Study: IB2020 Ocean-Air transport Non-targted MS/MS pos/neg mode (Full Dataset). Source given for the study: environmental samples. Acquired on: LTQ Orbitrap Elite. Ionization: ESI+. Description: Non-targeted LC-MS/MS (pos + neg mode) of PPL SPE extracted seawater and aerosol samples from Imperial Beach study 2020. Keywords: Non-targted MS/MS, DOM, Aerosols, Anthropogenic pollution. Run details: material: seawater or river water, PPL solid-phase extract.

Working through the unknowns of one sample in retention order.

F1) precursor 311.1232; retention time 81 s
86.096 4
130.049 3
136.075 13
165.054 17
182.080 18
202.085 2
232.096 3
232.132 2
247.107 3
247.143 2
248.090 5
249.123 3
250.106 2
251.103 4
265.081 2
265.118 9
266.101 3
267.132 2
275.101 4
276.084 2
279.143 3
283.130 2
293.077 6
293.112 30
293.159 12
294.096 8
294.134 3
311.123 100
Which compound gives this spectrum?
[M+H]+ of C14H18N2O6; a weak lead is Glutamyltyrosine, NC(CCC(=O)NC(Cc1ccc(O)cc1)C(=O)O)C(=O)O or something close to it. (p = 0.67).
Peak assignments: 86.096: C5H12N+ | 130.049: C5H8NO3+ | 136.075: C8H10NO+ | 165.054: C9H9O3+ | 182.080: C9H12NO3+ | 202.085: C12H12NO2+ | 232.096: C13H14NO3+ loss of CH5NO3 | 247.107: C13H15N2O3+ loss of CH2O2 + H2O | 250.106: C13H16NO4+ loss of CH3NO2 | 265.081: C12H13N2O5+ loss of C2H6O | 266.101: C13H16NO5+ loss of CH3NO | 267.132: C13H19N2O4+ loss of CO2 | 275.101: C14H15N2O4+ loss of 2 H2O | 276.084: C14H14NO5+ loss of H2O + NH3 | 293.112: C14H17N2O5+ loss of H2O | 294.096: C14H16NO6+ loss of NH3 | 311.123: C14H19N2O6+ precursor
Ranked candidates for C14H18N2O6 [M+H]+: NC(=O)CCC(NC(Cc1ccc(O)cc1)C(=O)O)C(=O)O 0.21 | Glutamyltyrosine, NC(CCC(=O)NC(Cc1ccc(O)cc1)C(=O)O)C(=O)O 0.15 | other 0.64

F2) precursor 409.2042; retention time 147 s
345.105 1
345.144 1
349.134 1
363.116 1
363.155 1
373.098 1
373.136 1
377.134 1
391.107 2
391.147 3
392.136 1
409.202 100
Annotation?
Composition C16H34NaO10+; not identified further. Another ion of the same compound would help confirm this.

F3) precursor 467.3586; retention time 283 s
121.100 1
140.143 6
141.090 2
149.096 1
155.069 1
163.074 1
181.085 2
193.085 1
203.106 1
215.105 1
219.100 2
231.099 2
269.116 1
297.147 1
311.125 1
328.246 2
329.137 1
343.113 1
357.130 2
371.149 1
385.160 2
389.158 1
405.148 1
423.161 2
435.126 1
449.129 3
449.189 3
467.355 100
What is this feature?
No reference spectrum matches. No formula scored well. Fragments with one fitting formula: 149.096 C10H13O+, 141.090 C8H13O2+, 140.143 C9H18N+.

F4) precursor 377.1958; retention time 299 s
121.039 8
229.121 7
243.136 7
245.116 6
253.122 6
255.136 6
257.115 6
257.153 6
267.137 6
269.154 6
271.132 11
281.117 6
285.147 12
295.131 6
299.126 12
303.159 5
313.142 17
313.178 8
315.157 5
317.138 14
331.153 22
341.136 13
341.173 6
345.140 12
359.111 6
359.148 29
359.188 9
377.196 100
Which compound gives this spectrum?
Tentative composition C21H29O6+. (p = 0.83).
Peak assignments: 229.121: C15H17O2+ | 243.136: C16H19O2+ | 245.116: C15H17O3+ | 255.136: C17H19O2+ | 257.115: C16H17O3+ | 257.153: C17H21O2+ | 267.137: C18H19O2+ | 271.132: C17H19O3+ | 281.117: C18H17O3+ loss of C3H12O3 | 285.147: C18H21O3+ loss of C3H8O3 | 295.131: C19H19O3+ loss of C2H10O3 | 299.126: C18H19O4+ loss of C3H10O2 | 313.142: C19H21O4+ loss of C2H8O2 | 313.178: C20H25O3+ loss of CH2O2 + H2O | 315.157: C19H23O4+ loss of C2H6O2 | 331.153: C19H23O5+ loss of C2H6O | 341.173: C21H25O4+ loss of 2 H2O | 377.196: C21H29O6+ precursor

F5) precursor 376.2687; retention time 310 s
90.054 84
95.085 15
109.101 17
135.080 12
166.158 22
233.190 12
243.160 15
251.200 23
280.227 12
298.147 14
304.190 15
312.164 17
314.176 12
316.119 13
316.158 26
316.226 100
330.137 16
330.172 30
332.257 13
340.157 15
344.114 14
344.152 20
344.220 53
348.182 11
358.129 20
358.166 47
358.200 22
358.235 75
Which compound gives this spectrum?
Tentative composition C19H38NO6+. This scan alone may not settle the call.

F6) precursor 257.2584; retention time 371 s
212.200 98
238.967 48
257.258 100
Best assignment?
C15H33N2O+; most likely C15H32N2O as [M+H]+. No structure assigned. (p = 0.72).
Peak assignments: 212.200: C13H26NO+ loss of C2H7N | 257.258: C15H33N2O+ precursor
Ranked candidates for C15H32N2O [M+H]+: pemerid, CN(C)CCCOC1CC(C)(C)N(C)C(C)(C)C1 0.07 | N-[3-(dimethylamino)propyl]decanamide, CCCCCCCCCC(=O)NCCCN(C)C 0.05 | N-[2-(dimethylamino)ethyl]undecanamide, CCCCCCCCCCC(=O)NCCN(C)C 0.04 | other 0.84

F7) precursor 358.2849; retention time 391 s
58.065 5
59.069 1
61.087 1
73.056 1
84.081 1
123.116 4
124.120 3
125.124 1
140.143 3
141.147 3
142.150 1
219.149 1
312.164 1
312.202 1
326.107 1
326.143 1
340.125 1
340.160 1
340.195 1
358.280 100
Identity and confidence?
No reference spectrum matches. No formula scored well. Fragments with one fitting formula: 140.143 C9H18N+, 123.116 C9H15+, 84.081 C5H10N+. Often a marker: 84.081 (lysine or pipecolate immonium); isomers are possible.

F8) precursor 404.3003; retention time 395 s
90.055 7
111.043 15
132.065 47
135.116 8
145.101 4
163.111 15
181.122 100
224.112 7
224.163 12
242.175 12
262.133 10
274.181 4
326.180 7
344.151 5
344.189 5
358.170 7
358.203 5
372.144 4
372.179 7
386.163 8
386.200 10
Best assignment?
Tentative composition C21H42NO6+. (p = 0.61).
Peak assignments: 90.055: C3H8NO2+ | 111.043: C6H7O2+ | 132.065: C5H10NO3+ | 135.116: C10H15+ | 145.101: C11H13+ | 163.111: C11H15O+ | 181.122: C11H17O2+ | 224.112: C8H18NO6+

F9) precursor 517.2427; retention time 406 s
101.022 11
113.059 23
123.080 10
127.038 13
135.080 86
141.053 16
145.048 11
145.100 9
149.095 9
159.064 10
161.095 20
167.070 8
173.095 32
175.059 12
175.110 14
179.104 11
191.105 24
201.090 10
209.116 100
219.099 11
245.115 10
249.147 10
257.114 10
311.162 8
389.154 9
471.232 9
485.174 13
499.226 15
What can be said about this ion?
Tentative composition C28H37O9+. (p = 0.76).
Peak assignments: 101.022: C4H5O3+ | 113.059: C6H9O2+ | 123.080: C8H11O+ | 127.038: C6H7O3+ | 135.080: C9H11O+ | 141.053: C7H9O3+ | 145.048: C6H9O4+ | 145.100: C11H13+ | 149.095: C10H13O+ | 159.064: C7H11O4+ | 161.095: C11H13O+ | 167.070: C9H11O3+ | 173.095: C12H13O+ | 175.059: C7H11O5+ | 175.110: C12H15O+ | 191.105: C12H15O2+ | 201.090: C13H13O2+ | 209.116: C12H17O3+ | 245.115: C15H17O3+ | 249.147: C15H21O3+ | 311.162: C20H23O3+

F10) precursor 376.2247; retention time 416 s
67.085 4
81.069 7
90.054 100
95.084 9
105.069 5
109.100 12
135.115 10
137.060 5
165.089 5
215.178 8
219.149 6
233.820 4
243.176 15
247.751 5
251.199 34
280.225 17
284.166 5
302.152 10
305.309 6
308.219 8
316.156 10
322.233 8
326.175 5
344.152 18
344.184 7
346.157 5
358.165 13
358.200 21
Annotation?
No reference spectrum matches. Ranked ion formulas (unconfirmed): C18H35NO5P+ (score 0.15, explains 37%). Fragments with one fitting formula: 109.100 C8H13+, 90.054 C3H8NO2+, 81.069 C6H9+.

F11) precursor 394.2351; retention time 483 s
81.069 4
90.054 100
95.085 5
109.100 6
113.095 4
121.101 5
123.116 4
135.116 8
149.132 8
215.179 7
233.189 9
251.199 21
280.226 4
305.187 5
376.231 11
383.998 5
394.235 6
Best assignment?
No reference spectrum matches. Ranked ion formulas (unconfirmed): C18H37NO6P+ (score 0.20, explains 84%). Fragments with one fitting formula: 149.132 C11H17+, 135.116 C10H15+, 121.101 C9H13+, 109.100 C8H13+, 90.054 C3H8NO2+.

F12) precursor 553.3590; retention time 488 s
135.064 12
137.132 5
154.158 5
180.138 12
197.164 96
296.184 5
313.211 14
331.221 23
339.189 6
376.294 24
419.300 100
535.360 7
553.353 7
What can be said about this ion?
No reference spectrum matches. Ranked ion formulas (unconfirmed): C28H49N4O7+ (score 0.24, explains 77%). Fragments with one fitting formula: 137.132 C10H17+.

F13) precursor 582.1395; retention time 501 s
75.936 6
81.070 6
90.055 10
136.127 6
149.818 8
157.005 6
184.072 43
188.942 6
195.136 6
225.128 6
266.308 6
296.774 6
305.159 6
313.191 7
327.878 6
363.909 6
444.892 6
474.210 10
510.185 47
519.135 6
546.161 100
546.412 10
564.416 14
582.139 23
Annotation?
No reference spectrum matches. No formula scored well. Precursor loses HCl to 546.161. Fragments with one fitting formula: 90.055 C3H8NO2+.

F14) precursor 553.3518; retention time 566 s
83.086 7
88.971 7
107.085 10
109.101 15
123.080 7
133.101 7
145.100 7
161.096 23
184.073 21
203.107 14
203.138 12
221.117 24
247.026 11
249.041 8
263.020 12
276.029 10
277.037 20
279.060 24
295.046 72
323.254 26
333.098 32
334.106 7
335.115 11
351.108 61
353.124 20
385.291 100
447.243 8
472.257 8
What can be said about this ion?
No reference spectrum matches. No formula scored well. Fragments with one fitting formula: 133.101 C10H13+, 123.080 C8H11O+, 109.101 C8H13+, 107.085 C8H11+, 83.086 C6H11+.

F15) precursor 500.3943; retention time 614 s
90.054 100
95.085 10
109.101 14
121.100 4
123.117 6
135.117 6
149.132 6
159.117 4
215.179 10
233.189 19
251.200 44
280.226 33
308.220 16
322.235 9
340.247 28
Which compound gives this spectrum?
Tentative composition C28H54NO6+. (p = 0.57).
Peak assignments: 90.054: C3H8NO2+ | 95.085: C7H11+ | 109.101: C8H13+ | 121.100: C9H13+ | 123.117: C9H15+ | 135.117: C10H15+ | 149.132: C11H17+ | 159.117: C12H15+ | 215.179: C16H23+ | 233.189: C16H25O+ | 251.200: C16H27O2+ | 280.226: C17H30NO2+ | 340.247: C19H34NO4+

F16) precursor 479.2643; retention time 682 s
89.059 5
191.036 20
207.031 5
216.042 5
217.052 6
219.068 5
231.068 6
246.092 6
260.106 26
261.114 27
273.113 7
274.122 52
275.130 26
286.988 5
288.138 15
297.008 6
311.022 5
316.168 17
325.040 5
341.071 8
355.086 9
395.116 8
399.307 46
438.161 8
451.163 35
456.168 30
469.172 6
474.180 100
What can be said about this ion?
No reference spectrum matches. No formula scored well. Precursor loses SO3 to 399.307. Fragments with one fitting formula: 89.059 C4H9O2+.
